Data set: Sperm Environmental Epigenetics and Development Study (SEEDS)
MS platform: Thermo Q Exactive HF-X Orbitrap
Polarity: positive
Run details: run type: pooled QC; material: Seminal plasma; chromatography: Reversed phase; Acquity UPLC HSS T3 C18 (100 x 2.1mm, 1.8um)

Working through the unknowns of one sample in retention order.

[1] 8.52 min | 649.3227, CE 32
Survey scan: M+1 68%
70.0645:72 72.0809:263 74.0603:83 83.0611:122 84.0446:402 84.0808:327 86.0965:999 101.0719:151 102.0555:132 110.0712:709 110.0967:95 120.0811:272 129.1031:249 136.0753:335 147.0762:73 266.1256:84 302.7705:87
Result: Low-mass fragments fit 147.0762 C5H11N2O3+, 120.0811 C8H10N+, 110.0967 C7H12N+, 110.0712 C5H8N3+, 102.0555 C4H8NO2+, 86.0965 C5H12N+, 84.0808 C5H10N+, 84.0446 C4H6NO+, 74.0603 C3H8NO+, 72.0809 C4H10N+.

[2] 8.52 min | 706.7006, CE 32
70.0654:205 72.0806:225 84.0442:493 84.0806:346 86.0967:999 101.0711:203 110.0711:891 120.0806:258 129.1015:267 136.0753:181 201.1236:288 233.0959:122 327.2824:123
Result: Low-mass fragments fit 120.0806 C8H10N+, 110.0711 C5H8N3+, 101.0711 C4H9N2O+, 86.0967 C5H12N+, 84.0806 C5H10N+, 84.0442 C4H6NO+, 72.0806 C4H10N+, 70.0654 C4H8N+. The spectrum may be mixed.

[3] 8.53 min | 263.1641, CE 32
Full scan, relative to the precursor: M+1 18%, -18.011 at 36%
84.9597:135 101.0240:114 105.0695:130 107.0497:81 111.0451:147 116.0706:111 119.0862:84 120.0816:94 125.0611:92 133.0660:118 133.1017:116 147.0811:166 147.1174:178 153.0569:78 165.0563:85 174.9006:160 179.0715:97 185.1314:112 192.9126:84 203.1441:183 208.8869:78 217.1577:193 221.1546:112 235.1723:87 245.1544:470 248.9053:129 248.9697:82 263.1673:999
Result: Mass differences fit H2O to 245.1544, C2H2O to 221.1546, CH2O2 to 217.1577, C2H4O2 to 203.1441. Low-mass fragments fit 147.1174 C11H15+, 133.1017 C10H13+, 119.0862 C9H11+, 107.0497 C7H7O+, 105.0695 C8H9+.

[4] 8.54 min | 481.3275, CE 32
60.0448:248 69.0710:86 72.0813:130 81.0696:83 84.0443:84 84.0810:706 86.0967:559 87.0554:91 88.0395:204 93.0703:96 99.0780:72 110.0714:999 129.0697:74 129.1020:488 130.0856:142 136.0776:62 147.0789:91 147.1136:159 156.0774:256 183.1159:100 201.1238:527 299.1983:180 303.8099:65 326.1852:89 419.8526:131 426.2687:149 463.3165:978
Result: The ion is C26H45N2O6+. A better scan would help confirm this. Estimated probability 0.95. The spectrum may be mixed.
Peak assignments: 463.3165 C26H43N2O5+ loss of H2O | 201.1238 C9H17N2O3+ | 147.1136 C6H15N2O2+ | 130.0856 C6H12NO2+ | 129.1020 C6H13N2O+ | 129.0697 C10H9+ | 93.0703 C7H9+ | 88.0395 C3H6NO2+ | 87.0554 C3H7N2O+ | 86.0967 C5H12N+ | 84.0810 C5H10N+ | 84.0443 C4H6NO+ | 81.0696 C6H9+ | 72.0813 C4H10N+ | 60.0448 C2H6NO+

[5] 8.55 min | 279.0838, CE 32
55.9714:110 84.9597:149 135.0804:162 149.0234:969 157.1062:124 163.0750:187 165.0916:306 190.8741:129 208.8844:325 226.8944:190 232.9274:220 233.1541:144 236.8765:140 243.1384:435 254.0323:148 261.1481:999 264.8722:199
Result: Low-mass fragments fit 165.0916 C10H13O2+, 135.0804 C9H11O+. The spectrum may be mixed.

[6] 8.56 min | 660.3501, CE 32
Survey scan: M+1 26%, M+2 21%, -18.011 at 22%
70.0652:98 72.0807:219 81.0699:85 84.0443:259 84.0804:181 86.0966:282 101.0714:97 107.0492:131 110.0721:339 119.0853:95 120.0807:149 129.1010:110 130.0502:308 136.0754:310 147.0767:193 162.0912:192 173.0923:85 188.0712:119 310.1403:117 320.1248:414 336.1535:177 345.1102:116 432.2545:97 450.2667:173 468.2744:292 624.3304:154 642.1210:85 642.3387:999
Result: Ranked ion formulas (unconfirmed): C34H50N3O10+ (100% of fragment height). Mass differences fit H2O to 642.3387, 2 H2O to 624.3304. Low-mass fragments fit 173.0923 C7H13N2O3+, 147.0767 C5H11N2O3+, 136.0754 C8H10NO+, 130.0502 C5H8NO3+, 120.0807 C8H10N+, 119.0853 C9H11+, 107.0492 C7H7O+, 101.0714 C4H9N2O+, 86.0966 C5H12N+, 84.0804 C5H10N+, 84.0443 C4H6NO+, 81.0699 C6H9+, 72.0807 C4H10N+, 70.0652 C4H8N+.

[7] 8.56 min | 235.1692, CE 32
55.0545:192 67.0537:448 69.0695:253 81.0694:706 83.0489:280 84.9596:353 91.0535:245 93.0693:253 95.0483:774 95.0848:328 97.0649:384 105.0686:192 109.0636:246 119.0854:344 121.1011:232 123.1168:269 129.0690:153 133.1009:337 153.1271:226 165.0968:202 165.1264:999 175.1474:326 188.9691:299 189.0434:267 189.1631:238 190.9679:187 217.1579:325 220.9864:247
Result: The ion is C15H23O2+. Estimated probability 1.00. The spectrum may be mixed.
Peak assignments: 189.1631 C14H21+ loss of CH2O2 | 175.1474 C13H19+ loss of C2H4O2 | 153.1271 C10H17O+ loss of C5H6O | 133.1009 C10H13+ | 123.1168 C9H15+ | 121.1011 C9H13+ | 119.0854 C9H11+ | 97.0649 C6H9O+ | 95.0848 C7H11+ | 95.0483 C6H7O+ | 93.0693 C7H9+ | 91.0535 C7H7+ | 83.0489 C5H7O+ | 81.0694 C6H9+ | 69.0695 C5H9+ | 67.0537 C5H7+ | 55.0545 C4H7+

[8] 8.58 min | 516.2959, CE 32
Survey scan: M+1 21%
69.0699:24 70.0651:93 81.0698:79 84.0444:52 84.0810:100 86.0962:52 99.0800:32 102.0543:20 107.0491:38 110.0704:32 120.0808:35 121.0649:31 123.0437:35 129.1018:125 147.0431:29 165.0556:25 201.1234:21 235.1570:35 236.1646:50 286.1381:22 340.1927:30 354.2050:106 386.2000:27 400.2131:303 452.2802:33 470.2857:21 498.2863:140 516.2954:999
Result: C29H42NO7+; most likely C29H41NO7 as [M+H]+. No structure assigned. A better scan would help confirm this. Estimated probability 0.73.
Peak assignments: 516.2954 C29H42NO7+ precursor | 498.2863 C29H40NO6+ loss of H2O | 452.2802 C28H38NO4+ loss of CH2O2 + H2O | 400.2131 C23H30NO5+ | 354.2050 C19H30O6+• | 236.1646 C14H22NO2+ | 235.1570 C14H21NO2+• | 165.0556 C9H9O3+ | 123.0437 C7H7O2+ | 121.0649 C8H9O+ | 120.0808 C8H10N+ | 107.0491 C7H7O+ | 102.0543 C4H8NO2+ | 99.0800 C6H11O+ | 86.0962 C5H12N+ | 84.0810 C5H10N+ | 84.0444 C4H6NO+ | 81.0698 C6H9+ | 70.0651 C4H8N+ | 69.0699 C5H9+
